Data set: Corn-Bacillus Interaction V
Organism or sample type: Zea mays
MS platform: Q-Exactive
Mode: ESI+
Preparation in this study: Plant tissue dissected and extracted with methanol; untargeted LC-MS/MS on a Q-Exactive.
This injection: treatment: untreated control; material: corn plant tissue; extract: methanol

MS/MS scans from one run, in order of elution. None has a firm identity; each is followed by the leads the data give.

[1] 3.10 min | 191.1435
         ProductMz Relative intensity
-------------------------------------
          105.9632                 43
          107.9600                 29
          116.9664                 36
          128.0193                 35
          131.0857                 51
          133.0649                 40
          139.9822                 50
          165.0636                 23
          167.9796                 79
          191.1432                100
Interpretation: Ion C13H19O+, likely [M+H]+ of C13H18O; structure open. Some main peaks are unassigned, so the spectrum may be mixed.

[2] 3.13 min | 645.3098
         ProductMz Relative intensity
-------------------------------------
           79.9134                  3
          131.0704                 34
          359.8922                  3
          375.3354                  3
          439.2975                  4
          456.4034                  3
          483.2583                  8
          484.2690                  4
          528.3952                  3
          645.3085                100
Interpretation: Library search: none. No confident formula. Neutral losses: C6H10O5 to 483.2583. Fragments with one fitting formula: 131.0704 C6H11O3+.

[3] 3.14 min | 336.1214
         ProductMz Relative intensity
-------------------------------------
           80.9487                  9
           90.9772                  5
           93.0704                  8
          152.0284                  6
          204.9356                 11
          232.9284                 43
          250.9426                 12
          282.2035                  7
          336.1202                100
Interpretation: Ion formula C18H19NNaO4+; adduct and structure open. This ion alone may not settle the call.

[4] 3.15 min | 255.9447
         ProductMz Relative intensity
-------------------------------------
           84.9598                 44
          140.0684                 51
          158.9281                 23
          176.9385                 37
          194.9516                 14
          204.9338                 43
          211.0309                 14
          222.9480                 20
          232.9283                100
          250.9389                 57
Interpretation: Likely inorganic or metal-containing ion.

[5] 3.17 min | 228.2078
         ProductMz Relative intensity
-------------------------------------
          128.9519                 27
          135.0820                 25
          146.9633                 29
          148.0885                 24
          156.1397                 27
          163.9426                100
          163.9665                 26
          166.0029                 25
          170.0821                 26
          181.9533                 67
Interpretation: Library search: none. No confident formula.

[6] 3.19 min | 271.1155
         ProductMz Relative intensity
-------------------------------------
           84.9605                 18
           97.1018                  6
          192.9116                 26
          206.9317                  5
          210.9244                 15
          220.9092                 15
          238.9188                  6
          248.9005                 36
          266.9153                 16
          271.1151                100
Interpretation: Likely inorganic or metal-containing ion.

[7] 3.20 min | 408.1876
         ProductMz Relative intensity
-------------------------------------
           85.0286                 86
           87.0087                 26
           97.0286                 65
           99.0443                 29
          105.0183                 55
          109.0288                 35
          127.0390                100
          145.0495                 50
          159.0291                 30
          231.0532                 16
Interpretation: Ion C17H30NO10+, likely [M+NH4]+ of C17H26O10; structure open.
Peaks: 85.0286 C4H5O2+; 87.0087 C3H3O3+; 97.0286 C5H5O2+; 99.0443 C5H7O2+; 105.0183 C3H5O4+; 109.0288 C6H5O2+; 127.0390 C6H7O3+; 145.0495 C6H9O4+; 159.0291 C6H7O5+

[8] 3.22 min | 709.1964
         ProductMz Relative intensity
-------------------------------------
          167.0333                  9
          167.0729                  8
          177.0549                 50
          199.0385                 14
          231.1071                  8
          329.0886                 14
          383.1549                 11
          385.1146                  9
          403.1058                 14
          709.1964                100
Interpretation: Ion C30H38NaO18+, likely [M+Na]+ of C30H38O18; structure open. This scan alone may not settle the call.
Peaks: 167.0333 C8H7O4+; 177.0549 C10H9O3+; 199.0385 C12H7O3+; 329.0886 C14H17O9+; 385.1146 C17H21O10+; 403.1058 C11H24NaO14+; 709.1964 precursor
